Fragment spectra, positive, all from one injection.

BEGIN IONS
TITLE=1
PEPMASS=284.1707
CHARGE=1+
84.0810 2
89.0598 26 C4H9O2+
98.0600 3
99.0441 13 C5H7O2+
100.0758 3
115.0392 3
117.0546 66 C5H9O3+
117.0909 7 C6H13O2+
124.0754 3
133.0860 5 C6H13O3+
135.1015 100 C6H15O3+
140.0705 3
141.1018 3
152.0704 2
156.1018 2
164.1070 3
176.1070 3
178.0861 3
185.1287 4
192.1022 3
194.1170 3
195.1231 6 C8H19O5+
220.0975 3
221.0810 2
224.0912 3
224.1648 4
225.1239 3
238.1072 9
239.0945 4
248.0925 3
248.1292 3
266.1001 7
266.1419 7
266.1752 5
267.0851 2
267.1338 19
END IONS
Ion formula probably C11H26NO7+. Retention time: 2.8 min.

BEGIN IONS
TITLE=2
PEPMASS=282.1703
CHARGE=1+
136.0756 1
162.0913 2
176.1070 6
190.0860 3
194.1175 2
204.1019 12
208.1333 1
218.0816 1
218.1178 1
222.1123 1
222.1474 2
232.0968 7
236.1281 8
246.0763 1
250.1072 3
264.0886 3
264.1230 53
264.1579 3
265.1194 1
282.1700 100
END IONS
Ion C15H24NO4+, likely [M+H]+ of C15H23NO4; structure open. Retention time: 3.1 min.

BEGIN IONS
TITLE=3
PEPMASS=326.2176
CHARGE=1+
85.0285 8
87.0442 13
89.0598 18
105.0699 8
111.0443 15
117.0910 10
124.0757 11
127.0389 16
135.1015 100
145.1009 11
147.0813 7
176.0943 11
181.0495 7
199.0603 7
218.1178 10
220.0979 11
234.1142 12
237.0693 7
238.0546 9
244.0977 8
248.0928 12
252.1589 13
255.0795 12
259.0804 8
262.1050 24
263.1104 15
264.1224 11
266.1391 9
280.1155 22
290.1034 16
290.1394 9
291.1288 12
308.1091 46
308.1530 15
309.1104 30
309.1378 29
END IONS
Ion formula probably C14H32NO7+. Another ion of the same compound would help confirm this. Retention time: 3.2 min.

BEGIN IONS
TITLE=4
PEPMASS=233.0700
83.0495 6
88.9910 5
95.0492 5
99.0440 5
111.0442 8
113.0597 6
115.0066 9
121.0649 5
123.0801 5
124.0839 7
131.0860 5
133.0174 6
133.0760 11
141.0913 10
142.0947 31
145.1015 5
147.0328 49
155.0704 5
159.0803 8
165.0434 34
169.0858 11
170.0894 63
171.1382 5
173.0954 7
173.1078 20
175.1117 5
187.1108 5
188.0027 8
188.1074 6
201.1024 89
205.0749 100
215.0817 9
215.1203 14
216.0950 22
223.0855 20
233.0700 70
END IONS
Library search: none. No formula scored well. Losses from the precursor: CO to 205.0749. Fragments with one fitting formula: 155.0704 C8H11O3+, 141.0913 C8H13O2+, 123.0801 C8H11O+, 121.0649 C8H9O+, 113.0597 C6H9O2+, 111.0442 C6H7O2+, 99.0440 C5H7O2+, 83.0495 C5H7O+. Retention time: 3.2 min.

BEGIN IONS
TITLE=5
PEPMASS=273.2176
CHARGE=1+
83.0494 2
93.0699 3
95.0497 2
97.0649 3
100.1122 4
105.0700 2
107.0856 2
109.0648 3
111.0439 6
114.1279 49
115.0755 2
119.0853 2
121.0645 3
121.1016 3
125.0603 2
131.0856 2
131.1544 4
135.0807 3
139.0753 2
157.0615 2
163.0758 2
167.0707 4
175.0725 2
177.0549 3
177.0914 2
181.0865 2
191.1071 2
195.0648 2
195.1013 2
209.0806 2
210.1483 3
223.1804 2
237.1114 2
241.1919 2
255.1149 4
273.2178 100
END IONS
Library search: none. Candidate ion formulas, none certain: C14H29N2O3+, score 0.45. Fragments with one fitting formula: 131.1544 C7H19N2+, 121.1016 C9H13+, 114.1279 C7H16N+, 109.0648 C7H9O+, 100.1122 C6H14N+, 97.0649 C6H9O+, 93.0699 C7H9+. Retention time: 3.4 min.

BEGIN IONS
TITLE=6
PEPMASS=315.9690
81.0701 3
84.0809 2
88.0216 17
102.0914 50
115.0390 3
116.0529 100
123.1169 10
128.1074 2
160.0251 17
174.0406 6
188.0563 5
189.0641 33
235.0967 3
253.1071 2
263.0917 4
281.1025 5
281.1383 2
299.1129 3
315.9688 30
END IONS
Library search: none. No formula scored well. Fragments with one fitting formula: 102.0914 C5H12NO+. Retention time: 3.4 min.

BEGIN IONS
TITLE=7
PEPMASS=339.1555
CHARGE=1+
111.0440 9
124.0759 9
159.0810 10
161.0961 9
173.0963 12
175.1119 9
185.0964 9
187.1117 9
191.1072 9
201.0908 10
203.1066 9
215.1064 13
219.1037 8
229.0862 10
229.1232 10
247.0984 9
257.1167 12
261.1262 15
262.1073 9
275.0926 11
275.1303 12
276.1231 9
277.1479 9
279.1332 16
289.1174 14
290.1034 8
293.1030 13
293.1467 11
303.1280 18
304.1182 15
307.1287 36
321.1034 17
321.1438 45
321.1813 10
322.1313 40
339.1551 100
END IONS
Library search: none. No formula scored well. Losses from the precursor: H2O to 321.1438, CH4O to 307.1287, H2O + NH3 to 304.1182, C2H4O2 to 279.1332. Fragments with one fitting formula: 124.0759 C7H10NO+, 111.0440 C6H7O2+. Retention time: 3.5 min.

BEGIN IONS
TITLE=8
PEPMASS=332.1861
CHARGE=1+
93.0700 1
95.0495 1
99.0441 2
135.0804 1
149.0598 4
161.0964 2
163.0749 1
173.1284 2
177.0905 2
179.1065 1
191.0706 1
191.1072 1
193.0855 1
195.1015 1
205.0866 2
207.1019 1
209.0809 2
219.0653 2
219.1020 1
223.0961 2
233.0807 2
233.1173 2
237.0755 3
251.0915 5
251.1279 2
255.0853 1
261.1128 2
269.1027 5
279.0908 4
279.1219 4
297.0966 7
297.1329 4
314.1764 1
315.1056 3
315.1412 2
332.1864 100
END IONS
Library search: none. No formula scored well. Losses from the precursor: H2O to 314.1764. Fragments with one fitting formula: 173.1284 C8H17N2O2+, 135.0804 C9H11O+, 99.0441 C5H7O2+, 95.0495 C6H7O+, 93.0700 C7H9+. Retention time: 3.6 min.

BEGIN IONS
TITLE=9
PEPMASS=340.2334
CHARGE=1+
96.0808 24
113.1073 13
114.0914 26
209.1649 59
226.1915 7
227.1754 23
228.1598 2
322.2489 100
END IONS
Ion formula probably C15H34NO7+. Another ion of the same compound would help confirm this. Some main peaks are unassigned, so the spectrum may be mixed. Retention time: 3.7 min.

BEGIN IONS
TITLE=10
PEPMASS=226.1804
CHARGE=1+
81.0701 1
84.0809 24 C5H10N+
93.0699 1
95.0855 1
96.0441 1
98.0600 1
98.0965 1 C6H12N+
124.0758 2 C7H10NO+
135.1168 1
137.0963 1
138.0911 1 C8H12NO+
139.0754 1 C8H11O2+
152.0705 1
152.1433 1
156.1018 1 C8H14NO2+
166.0856 2
166.1585 1
181.0860 1
182.1174 1
184.0967 1
185.0780 1
190.0857 1
194.0806 2
194.1545 1 C12H20NO+
208.0968 8
208.1337 1
208.1696 1
209.0804 1
226.1802 100 C13H24NO2+ precursor
END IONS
Ion C13H24NO2+, likely [M+H]+ of C13H23NO2; structure open. Retention time: 3.8 min.

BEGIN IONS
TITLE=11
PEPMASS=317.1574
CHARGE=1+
81.0700 1 C6H9+
88.0759 1
95.0489 1 C6H7O+
97.0648 1 C6H9O+
100.1120 1
104.0259 2 C7H4O+•
107.0853 1 C8H11+
109.0648 1 C7H9O+
119.0857 1 C9H11+
125.0596 1 C7H9O2+
135.0802 1 C9H11O+
139.0390 1 C7H7O3+
149.0966 1 C10H13O+
151.0752 1 C9H11O2+
157.0839 1 C6H14NaO3+
157.1014 1 C12H13+
161.0595 1 C10H9O2+
161.0956 1 C11H13O+
163.0757 1 C10H11O2+
165.0911 1 C10H13O2+
171.0992 12 C7H16NaO3+
175.0753 1 C11H11O2+
179.0702 1 C10H11O3+
181.0859 1 C10H13O3+
183.1169 1
193.0861 1 C11H13O3+
201.0909 1
207.1021 1 C12H15O3+
235.0963 1
239.0899 1
264.1313 1
271.1398 1
282.1059 1
299.1036 1
299.1375 2
317.1564 100 C13H26NaO7+ precursor
END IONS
Ion C13H26NaO7+, likely [M+Na]+ of C13H26O7; structure open. Another ion of the same compound would help confirm this. Retention time: 3.8 min.

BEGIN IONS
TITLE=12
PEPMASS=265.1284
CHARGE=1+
87.0442 8 C4H7O2+
89.0597 15 C4H9O2+
99.0441 52 C5H7O2+
101.0595 4 C5H9O2+
105.0697 5 C8H9+
113.0598 3
115.0390 46 C5H7O3+
117.0547 4
119.0857 4
120.0813 6
124.0757 10
131.0853 6 C10H11+
133.0861 12 C6H13O3+
145.0497 6 C6H9O4+
145.1014 5
150.0911 9
159.0653 100 C7H11O4+
159.1169 4
161.0965 4
163.0753 4 C10H11O2+
173.0965 4
177.0912 5
187.1116 5
191.1061 4
192.1018 4
201.0910 4
205.0837 4
205.0980 6
205.1232 4
219.1023 5
220.0970 5
233.0998 7
233.1290 6
247.1067 10
247.1457 13
248.1279 6
END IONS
Tentatively COC(=O)CCC(=O)OCCOCCOCCO (C11H20O7, [M+H]+). Retention time: 3.9 min.
Structure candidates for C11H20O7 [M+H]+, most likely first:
0.52 COC(=O)CCC(=O)OCCOCCOCCO
0.06 5-[2-[2-(2-hydroxyethoxy)ethoxy]ethoxy]-5-oxopentanoic acid, O=C(O)CCCC(=O)OCCOCCOCCO
0.42 not listed

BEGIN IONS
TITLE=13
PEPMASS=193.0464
88.0216 100 C3H6NS+
119.0491 3
120.0525 5
122.0092 71 C3H8NS2+
176.0198 20 C6H10NOS2+
END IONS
Likely (3-amino-3-oxopropyl) N,N-dimethylcarbamodithioate, CN(C)C(=S)SCCC(N)=O (C6H12N2OS2, [M+H]+). Retention time: 3.9 min.
Structure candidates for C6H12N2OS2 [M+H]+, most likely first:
0.72 (3-amino-3-oxopropyl) N,N-dimethylcarbamodithioate, CN(C)C(=S)SCCC(N)=O
0.28 not listed

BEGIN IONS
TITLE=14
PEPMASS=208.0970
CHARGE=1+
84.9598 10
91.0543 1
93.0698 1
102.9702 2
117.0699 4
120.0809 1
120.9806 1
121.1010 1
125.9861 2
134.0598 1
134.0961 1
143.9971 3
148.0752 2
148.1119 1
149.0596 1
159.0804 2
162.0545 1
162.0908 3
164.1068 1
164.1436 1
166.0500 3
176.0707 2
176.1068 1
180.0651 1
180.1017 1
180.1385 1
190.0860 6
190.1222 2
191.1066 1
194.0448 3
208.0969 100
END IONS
The ion is C11H14NO3+. Retention time: 4.0 min.

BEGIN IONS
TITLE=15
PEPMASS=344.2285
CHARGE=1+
87.0442 100 C4H7O2+
89.0597 6 C4H9O2+
131.0702 6 C6H11O3+
157.0862 3
163.1332 3
175.0965 29 C8H15O4+
217.0864 2
245.1170 2
263.0923 3
263.1266 3
263.1496 8 C12H23O6+
281.1024 3
291.0868 3
291.1232 5
309.0972 5
309.1339 6
327.1073 3
327.1451 4
END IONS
Tentatively heptaethylene glycol, OCCOCCOCCOCCOCCOCCOCCO (C14H30O8, [M+NH4]+). Retention time: 4.0 min.
Structure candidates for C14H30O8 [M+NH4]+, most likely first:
0.51 heptaethylene glycol, OCCOCCOCCOCCOCCOCCOCCO
0.49 not listed

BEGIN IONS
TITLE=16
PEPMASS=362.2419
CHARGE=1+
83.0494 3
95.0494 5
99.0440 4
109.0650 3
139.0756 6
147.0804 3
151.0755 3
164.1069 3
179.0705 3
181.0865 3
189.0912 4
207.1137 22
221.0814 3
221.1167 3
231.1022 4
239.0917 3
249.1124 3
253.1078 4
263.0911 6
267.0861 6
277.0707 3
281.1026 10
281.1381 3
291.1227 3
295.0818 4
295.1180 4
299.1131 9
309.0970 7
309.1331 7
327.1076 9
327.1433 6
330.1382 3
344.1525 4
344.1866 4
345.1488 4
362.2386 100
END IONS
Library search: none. No formula scored well. Fragments with one fitting formula: 164.1069 C10H14NO+, 151.0755 C9H11O2+, 139.0756 C8H11O2+, 109.0650 C7H9O+, 99.0440 C5H7O2+, 95.0494 C6H7O+, 83.0494 C5H7O+. Retention time: 4.1 min.

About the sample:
Source given for the study: environmental samples
MS platform: Q Exactive
Preparation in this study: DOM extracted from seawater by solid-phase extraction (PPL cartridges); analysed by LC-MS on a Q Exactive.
Method: Q Exactive LC-MS
Extract: solid-phase extraction (PPL)
Material: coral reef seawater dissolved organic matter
Setting: coral reef
Data set: DOM - Curacao Coral Reef
Keywords: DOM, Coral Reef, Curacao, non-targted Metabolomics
